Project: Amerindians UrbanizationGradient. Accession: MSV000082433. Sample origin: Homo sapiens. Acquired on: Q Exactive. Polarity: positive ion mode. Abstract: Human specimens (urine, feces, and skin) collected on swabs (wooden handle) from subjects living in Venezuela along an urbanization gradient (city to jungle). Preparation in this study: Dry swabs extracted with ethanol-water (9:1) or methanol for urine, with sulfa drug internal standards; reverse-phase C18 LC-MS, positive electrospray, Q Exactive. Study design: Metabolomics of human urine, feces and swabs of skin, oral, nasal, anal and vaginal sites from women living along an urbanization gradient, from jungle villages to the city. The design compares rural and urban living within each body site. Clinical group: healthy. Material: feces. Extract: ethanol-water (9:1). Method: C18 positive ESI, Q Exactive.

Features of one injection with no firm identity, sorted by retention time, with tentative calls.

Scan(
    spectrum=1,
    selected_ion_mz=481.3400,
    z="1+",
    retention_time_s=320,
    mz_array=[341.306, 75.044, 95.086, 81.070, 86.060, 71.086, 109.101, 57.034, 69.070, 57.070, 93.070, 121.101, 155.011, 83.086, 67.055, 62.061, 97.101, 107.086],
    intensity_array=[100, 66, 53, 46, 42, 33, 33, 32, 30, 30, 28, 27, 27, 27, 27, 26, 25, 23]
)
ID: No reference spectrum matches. Candidate ion formulas, none certain: C30H45N2O3+ 0.08. Fragments with one fitting formula: 109.101 C8H13+, 107.086 C8H11+, 97.101 C7H13+, 95.086 C7H11+, 93.070 C7H9+, 86.060 C4H8NO+, 83.086 C6H11+, 81.070 C6H9+, 75.044 C3H7O2+, 71.086 C5H11+, 69.070 C5H9+, 67.055 C5H7+, 62.061 C2H8NO+, 57.070 C4H9+, 57.034 C3H5O+.

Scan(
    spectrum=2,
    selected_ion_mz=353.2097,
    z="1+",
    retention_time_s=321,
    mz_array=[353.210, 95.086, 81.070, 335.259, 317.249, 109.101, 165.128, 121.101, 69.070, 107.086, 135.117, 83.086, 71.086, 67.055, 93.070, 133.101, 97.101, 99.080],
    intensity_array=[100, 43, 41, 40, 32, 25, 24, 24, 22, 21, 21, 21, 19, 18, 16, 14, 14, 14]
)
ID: Ion C21H30NaO3+, likely [M+Na]+ of C21H30O3; structure open. Class: Prenol lipids. This ion alone may not settle the call. (p = 0.83).
Assigned peaks: 67.055 = C5H7+; 69.070 = C5H9+; 71.086 = C5H11+; 81.070 = C6H9+; 83.086 = C6H11+; 93.070 = C7H9+; 95.086 = C7H11+; 97.101 = C7H13+; 99.080 = C6H11O+; 107.086 = C8H11+; 109.101 = C8H13+; 133.101 = C10H13+; 135.117 = C10H15+; 165.128 = C11H17O+ (C10H13NaO2 lost); 353.210 = C21H30NaO3+ precursor

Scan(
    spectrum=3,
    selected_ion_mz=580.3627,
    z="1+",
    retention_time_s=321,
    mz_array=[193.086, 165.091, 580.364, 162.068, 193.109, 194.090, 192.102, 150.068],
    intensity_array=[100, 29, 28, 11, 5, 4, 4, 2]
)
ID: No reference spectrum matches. Candidate ion formulas, none certain: C35H50NO6+ 0.83. Under C35H50NO6+: peaks explained: 193.086 C11H13O3+, 165.091 C10H13O2+.
